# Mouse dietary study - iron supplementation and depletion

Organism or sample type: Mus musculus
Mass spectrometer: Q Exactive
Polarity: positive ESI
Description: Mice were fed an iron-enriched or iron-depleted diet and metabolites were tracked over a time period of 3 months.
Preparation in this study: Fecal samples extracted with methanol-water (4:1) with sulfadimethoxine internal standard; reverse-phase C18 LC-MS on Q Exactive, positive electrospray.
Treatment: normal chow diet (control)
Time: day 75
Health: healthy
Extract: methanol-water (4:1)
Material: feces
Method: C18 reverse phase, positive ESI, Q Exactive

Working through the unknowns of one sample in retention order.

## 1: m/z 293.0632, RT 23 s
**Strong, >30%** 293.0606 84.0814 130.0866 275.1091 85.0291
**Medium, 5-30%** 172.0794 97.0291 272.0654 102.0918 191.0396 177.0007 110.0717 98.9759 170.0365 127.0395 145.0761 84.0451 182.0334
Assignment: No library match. No confident formula. Fragments with one fitting formula: 145.0761 C9H9N2+, 130.0866 C6H12NO2+, 127.0395 C6H7O3+, 110.0717 C5H8N3+, 102.0918 C5H12NO+, 97.0291 C5H5O2+, 85.0291 C4H5O2+, 84.0814 C5H10N+, 84.0451 C4H6NO+. Possible markers: 110.0717 (histidine immonium), 84.0814 (lysine or pipecolate immonium), 84.0451 (glutamate or glutamine fragment).

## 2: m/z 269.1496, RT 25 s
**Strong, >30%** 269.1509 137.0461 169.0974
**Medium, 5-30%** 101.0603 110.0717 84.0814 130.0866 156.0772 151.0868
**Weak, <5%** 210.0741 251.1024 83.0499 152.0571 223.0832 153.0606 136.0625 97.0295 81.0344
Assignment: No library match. No confident formula. Fragments with one fitting formula: 151.0868 C8H11N2O+, 130.0866 C6H12NO2+, 110.0717 C5H8N3+, 101.0603 C5H9O2+, 84.0814 C5H10N+, 83.0499 C5H7O+, 81.0344 C5H5O+. Possible markers: 110.0717 (histidine immonium), 84.0814 (lysine or pipecolate immonium).

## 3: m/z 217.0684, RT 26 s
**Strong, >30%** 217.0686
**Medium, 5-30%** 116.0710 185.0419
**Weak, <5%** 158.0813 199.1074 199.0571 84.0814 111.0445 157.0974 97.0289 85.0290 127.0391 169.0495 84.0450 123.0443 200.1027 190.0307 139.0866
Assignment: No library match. No confident formula. Precursor loses H2O to 199.0571, CH4O to 185.0419. Fragments with one fitting formula: 84.0450 C4H6NO+.

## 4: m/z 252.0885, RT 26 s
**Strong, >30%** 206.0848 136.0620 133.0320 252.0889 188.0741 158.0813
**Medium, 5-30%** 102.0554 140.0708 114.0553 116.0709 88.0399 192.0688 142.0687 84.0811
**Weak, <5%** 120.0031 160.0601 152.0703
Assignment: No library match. No confident formula. Fragments with one fitting formula: 140.0708 C7H10NO2+, 116.0709 C5H10NO2+, 114.0553 C5H8NO2+, 102.0554 C4H8NO2+, 88.0399 C3H6NO2+, 84.0811 C5H10N+.

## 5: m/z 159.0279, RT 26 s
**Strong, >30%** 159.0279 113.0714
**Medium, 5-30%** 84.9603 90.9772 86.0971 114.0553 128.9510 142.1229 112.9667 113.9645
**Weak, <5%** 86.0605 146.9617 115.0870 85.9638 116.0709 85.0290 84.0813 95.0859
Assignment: Likely inorganic or metal-containing ion. This scan alone may not settle the call. (p = 0.78)

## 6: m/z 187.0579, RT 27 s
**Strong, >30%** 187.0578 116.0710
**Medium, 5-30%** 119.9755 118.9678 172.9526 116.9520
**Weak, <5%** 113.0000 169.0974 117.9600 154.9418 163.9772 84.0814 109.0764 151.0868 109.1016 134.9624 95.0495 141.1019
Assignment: Best ion formula, uncertain: C6H12NaO5+.

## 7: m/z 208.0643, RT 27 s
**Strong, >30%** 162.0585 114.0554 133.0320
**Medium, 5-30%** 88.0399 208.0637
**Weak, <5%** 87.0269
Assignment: Likely 2-(carboxymethylamino)-4-methylsulfanylbutanoic acid, CSCCC(NCC(=O)O)C(=O)O (C7H13NO4S, [M+H]+). Class: Carboxylic acids and derivatives. (p = 0.74).
Candidates for C7H13NO4S [M+H]+, with the chance of each: 0.74 2-(carboxymethylamino)-4-methylsulfanylbutanoic acid, CSCCC(NCC(=O)O)C(=O)O; 0.26 other
Fragment ions: 87.0269: C4H7S+ loss of C3H7NO4; 88.0399: C3H6NO2+ loss of C4H8O2S; 114.0554: C5H8NO2+ loss of C2H6O2S; 133.0320: C5H9O2S+ loss of C2H5NO2; 162.0585: C6H12NO2S+ loss of CH2O2; 208.0637: precursor

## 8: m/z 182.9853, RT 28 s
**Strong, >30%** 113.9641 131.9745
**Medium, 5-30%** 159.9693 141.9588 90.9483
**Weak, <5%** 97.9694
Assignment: Likely inorganic or metal-containing ion. (p = 0.80)
